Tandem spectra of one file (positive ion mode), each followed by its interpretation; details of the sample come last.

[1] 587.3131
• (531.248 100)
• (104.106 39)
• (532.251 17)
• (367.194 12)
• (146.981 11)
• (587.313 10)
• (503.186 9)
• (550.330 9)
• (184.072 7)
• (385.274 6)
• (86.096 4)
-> Neutral losses: C4H8 to 531.248. By mass alone: 104.106 C5H14NO+. Commonly read as 104.106 (choline), though other structures fit. No confident formula. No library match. Retention 410 s.

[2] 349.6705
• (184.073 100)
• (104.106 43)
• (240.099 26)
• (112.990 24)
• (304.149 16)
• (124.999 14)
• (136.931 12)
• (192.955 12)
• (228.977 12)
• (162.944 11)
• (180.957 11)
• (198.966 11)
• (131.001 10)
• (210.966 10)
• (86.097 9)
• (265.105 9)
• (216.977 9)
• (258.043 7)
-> By mass alone: 104.106 C5H14NO+, 86.097 C5H12N+. Commonly read as 104.106 (choline), though other structures fit. No confident formula. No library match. Retention 410 s.

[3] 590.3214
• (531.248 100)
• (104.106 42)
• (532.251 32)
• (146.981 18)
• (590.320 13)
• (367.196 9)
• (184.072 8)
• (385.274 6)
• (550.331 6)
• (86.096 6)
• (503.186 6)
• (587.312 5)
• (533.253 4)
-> Tentatively the lipid LPC 22:6 (C30H50NO7P, [M+Na]+). Retention 411 s.
Fragment ions: 86.096 C5H12N+ | 104.106 C5H14NO+ | 146.981 C2H5NaO4P+ | 531.248 C27H41NaO7P+ (loss of C3H9N) | 590.320 C30H50NNaO7P+ precursor

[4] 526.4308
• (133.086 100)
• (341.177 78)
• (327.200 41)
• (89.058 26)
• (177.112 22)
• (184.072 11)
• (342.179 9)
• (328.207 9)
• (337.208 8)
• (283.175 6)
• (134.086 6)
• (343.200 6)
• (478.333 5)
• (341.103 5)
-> Likely formula C27H56O8 ([M+NH4]+, ion C27H60NO8+). Class: Organooxygen compounds. A better scan would help confirm this. Retention 489 s.
Possible structures for C27H56O8 [M+NH4]+ (probability): CCCCCCCCCCCCCOCCOCCOCCOCCOCCOCCOCCO, p=17% | CCCCCCCCCCCC(C)OCCOCCOCCOCCOCCOCCOCCO (in silico), p=9% | not listed, p=74%
Fragment ions: 283.175 C12H27O7+ | 327.200 C14H31O8+ (loss of C13H29N)

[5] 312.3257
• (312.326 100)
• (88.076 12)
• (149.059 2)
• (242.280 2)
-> Likely formula C20H41NO ([M+H]+, ion C20H42NO+). Retention 565 s.
Possible structures for C20H41NO [M+H]+ (probability): 4-hexadecylmorpholine, CCCCCCCCCCCCCCCCN1CCOCC1, p=6% | N-hexadecylbutanamide, CCCCCCCCCCCCCCCCNC(=O)CCC, p=5% | not listed, p=89%
Fragment ions: 88.076 C4H10NO+ | 312.326 C20H42NO+ precursor

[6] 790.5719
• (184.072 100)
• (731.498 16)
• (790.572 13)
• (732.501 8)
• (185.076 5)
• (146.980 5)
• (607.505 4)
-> Tentative composition C44H82NNaO7P+. Class: Glycerophospholipids. Retention 571 s.
Fragment ions: 146.980 C2H5NaO4P+ | 731.498 C41H73NaO7P+ (loss of C3H9N) | 790.572 C44H82NNaO7P+ precursor

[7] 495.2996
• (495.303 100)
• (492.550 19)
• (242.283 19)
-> The ion is C29H45NaO3P+. This ion alone may not settle the call. Retention 590 s.

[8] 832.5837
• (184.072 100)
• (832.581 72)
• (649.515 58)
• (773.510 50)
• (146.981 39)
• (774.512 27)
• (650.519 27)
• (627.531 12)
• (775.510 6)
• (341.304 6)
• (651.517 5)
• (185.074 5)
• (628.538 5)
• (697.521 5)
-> Tentative composition C46H84NNaO8P+. Retention 614 s.
Fragment ions: 146.981 C2H5NaO4P+ | 341.304 C21H41O3+ | 773.510 C43H75NaO8P+ (loss of C3H9N) | 832.581 C46H84NNaO8P+ precursor

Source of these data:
Source given for the study: food metagenome
Instrument: maXis
Method: C18 RP-UHPLC, maXis Impact QTOF, positive mode
Material: self caught fish
Extract: ethanol
Treatment: cooked
Study: Qiime2 Metabolomics Plugin - Tutorial - Categorical Data
